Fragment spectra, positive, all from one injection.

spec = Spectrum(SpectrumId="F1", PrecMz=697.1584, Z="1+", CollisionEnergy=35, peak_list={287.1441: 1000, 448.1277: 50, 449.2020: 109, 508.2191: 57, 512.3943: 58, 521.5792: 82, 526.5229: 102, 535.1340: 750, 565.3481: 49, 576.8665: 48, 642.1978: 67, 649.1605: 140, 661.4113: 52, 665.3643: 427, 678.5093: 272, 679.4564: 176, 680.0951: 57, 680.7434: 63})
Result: Ion formula probably C30H33O19+. This scan alone may not settle the call. RT = 2319 s

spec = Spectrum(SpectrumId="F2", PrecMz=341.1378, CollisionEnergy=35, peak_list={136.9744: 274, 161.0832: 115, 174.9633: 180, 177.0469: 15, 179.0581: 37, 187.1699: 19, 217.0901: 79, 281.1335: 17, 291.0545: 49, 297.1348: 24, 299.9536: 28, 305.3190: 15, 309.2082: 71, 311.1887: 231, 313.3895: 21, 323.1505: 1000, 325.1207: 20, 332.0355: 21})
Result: Ion formula probably C20H21O5+. This scan alone may not settle the call. Much of the strong signal is not assigned to this ion. RT = 2351 s

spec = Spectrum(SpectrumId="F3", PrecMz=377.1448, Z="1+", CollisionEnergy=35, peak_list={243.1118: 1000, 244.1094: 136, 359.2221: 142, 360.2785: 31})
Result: Tentatively Riboflavin, Cc1cc2nc3c(=O)[nH]c(=O)nc-3n(CC(O)C(O)C(O)CO)c2cc1C (C17H20N4O6, [M+H]+). This scan alone may not settle the call. (p = 0.60). RT = 2285 s.
Candidates for C17H20N4O6 [M+H]+, with the chance of each: Riboflavin, Cc1cc2nc3c(=O)[nH]c(=O)nc-3n(CC(O)C(O)C(O)CO)c2cc1C 0.60 | not listed 0.40
Annotated peaks: 243.1118 C14H15N2O2+ | 244.1094 C15H16O3+•

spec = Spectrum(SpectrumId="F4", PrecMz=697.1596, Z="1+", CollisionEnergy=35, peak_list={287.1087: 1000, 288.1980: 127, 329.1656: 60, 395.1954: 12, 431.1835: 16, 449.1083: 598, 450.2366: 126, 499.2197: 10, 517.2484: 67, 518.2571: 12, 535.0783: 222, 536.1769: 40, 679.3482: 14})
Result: The ion is C30H33O19+. This scan alone may not settle the call. RT = 2254 s

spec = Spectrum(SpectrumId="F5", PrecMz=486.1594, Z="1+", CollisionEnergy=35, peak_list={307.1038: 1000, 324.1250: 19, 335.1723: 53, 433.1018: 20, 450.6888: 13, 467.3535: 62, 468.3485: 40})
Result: Ranked ion formulas (unconfirmed): C21H28NO12+, score 0.53. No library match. RT = 2360 s

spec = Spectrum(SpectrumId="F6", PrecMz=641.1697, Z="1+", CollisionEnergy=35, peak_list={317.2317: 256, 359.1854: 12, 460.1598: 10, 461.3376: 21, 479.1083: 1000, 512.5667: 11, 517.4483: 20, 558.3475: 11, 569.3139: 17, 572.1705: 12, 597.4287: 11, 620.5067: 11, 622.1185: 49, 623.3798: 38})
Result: Ion formula probably C28H33O17+. This scan alone may not settle the call. Much of the strong signal is not assigned to this ion. RT = 2216 s

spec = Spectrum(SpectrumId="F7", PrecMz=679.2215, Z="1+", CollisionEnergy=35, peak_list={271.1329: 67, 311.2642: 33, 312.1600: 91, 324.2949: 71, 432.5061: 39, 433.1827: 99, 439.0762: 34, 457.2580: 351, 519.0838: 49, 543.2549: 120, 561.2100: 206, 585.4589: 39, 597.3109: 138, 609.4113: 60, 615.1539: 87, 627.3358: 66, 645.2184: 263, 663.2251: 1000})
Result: Ion formula probably C30H40NaO16+. This scan alone may not settle the call. RT = 2348 s

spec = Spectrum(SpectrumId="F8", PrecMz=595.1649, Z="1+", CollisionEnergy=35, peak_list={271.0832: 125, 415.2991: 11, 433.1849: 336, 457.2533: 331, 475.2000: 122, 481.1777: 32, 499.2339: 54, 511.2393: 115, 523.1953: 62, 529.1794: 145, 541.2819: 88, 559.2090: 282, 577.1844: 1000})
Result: Ion formula probably C27H31O15+. Much of the strong signal is not assigned to this ion. RT = 2226 s

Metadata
Listed for the study as a whole: Petroselinum crispum, blank sample
Acquired on: LTQ-FT (Thermo Fisher Scientific)
This injection: cultivar: Paramount; treatment: cultivation shelf grown; tissue: root; organism: Petroselinum crispum
Study: LC-MS analysis of parsley
Repository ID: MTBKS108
